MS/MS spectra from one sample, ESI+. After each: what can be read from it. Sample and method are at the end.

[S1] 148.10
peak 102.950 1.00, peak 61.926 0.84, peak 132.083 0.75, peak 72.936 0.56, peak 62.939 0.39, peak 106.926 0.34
Reads as inorganic or metal-containing ion. A better scan would help confirm this. RT 8.8 min.

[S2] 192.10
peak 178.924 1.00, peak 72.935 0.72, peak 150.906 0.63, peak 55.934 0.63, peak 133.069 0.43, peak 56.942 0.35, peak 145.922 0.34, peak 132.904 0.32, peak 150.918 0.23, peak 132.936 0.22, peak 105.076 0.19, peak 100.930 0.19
Reads as inorganic or metal-containing ion. A better scan would help confirm this. RT 8.8 min.

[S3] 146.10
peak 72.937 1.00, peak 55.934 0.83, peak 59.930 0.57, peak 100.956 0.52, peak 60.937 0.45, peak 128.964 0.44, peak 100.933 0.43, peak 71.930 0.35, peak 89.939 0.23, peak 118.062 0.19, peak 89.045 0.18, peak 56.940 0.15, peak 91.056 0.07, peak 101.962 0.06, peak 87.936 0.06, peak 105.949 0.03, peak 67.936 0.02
Reads as inorganic or metal-containing ion. RT 8.8 min.

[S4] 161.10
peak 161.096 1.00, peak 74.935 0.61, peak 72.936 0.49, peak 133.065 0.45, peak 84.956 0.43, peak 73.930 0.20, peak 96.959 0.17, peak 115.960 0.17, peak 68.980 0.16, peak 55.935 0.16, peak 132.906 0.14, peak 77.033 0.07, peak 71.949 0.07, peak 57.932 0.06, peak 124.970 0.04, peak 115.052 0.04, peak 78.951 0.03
Reads as inorganic or metal-containing ion. A better scan would help confirm this. RT 8.9 min.

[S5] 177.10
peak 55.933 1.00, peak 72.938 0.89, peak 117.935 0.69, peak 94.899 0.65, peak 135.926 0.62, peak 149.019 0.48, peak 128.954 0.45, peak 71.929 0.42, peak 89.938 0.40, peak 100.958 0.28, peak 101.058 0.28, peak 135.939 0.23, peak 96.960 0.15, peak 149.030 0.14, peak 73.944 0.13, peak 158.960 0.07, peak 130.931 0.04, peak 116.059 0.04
Reads as inorganic or metal-containing ion. A better scan would help confirm this. RT 8.9 min.

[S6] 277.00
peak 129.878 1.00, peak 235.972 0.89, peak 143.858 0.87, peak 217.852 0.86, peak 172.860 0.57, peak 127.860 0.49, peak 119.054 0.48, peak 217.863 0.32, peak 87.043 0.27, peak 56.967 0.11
Reads as inorganic or metal-containing ion. A better scan would help confirm this. RT 8.9 min.

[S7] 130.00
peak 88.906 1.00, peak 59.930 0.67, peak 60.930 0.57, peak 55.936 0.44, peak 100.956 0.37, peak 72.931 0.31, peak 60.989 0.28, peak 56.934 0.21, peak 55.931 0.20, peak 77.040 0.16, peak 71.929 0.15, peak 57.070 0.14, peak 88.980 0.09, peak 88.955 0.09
Reads as inorganic or metal-containing ion. RT 8.9 min.

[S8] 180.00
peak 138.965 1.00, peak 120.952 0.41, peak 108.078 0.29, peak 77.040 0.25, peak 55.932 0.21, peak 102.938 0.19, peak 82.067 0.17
Reads as inorganic or metal-containing ion. A better scan would help confirm this. RT 8.9 min.

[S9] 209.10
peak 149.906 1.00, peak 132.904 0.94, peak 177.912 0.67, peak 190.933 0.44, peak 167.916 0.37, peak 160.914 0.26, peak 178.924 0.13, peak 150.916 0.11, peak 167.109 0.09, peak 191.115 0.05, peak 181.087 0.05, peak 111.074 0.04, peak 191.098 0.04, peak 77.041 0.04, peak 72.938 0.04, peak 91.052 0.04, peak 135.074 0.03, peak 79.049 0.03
Reads as inorganic or metal-containing ion. RT 8.9 min.

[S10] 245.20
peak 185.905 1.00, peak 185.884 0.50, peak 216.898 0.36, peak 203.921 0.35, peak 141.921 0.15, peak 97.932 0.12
Reads as inorganic or metal-containing ion. A better scan would help confirm this. RT 8.9 min.

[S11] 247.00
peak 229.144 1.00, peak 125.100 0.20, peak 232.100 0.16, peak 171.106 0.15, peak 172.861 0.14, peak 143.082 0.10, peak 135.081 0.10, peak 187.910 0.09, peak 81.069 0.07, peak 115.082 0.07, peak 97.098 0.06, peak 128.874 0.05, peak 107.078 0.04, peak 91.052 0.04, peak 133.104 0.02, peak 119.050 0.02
Reads as inorganic or metal-containing ion. A better scan would help confirm this. RT 8.9 min.

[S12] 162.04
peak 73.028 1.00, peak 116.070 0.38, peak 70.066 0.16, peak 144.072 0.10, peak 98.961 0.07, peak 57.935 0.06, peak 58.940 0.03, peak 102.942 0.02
No formula scored well. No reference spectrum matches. RT 8.9 min.

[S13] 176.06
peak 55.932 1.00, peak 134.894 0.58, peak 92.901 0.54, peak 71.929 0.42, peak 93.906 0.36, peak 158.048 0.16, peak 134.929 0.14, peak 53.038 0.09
Reads as inorganic or metal-containing ion. A better scan would help confirm this. RT 8.9 min.

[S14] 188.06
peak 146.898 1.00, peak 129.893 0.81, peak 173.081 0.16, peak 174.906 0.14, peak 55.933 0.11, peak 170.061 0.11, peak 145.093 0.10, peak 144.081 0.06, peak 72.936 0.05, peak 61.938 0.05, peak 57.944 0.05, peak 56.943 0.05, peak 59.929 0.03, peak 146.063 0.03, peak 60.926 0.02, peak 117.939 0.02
Reads as inorganic or metal-containing ion. RT 8.9 min.

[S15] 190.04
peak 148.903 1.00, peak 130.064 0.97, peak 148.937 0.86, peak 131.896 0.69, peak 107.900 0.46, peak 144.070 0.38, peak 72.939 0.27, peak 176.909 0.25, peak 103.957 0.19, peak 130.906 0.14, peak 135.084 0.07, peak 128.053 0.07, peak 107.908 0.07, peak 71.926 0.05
Reads as inorganic or metal-containing ion. A better scan would help confirm this. RT 8.9 min.

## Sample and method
Sample origin: Mus musculus
Mass spectrometer: ABI Sciex 5600 TripleTOF
Run details: material: serum; treatment: PCB126; genotype: wild type; chromatography: Reversed phase; ACQUITY UPLC BEH C18 (100 x 2.1mm,1.7um)
Project: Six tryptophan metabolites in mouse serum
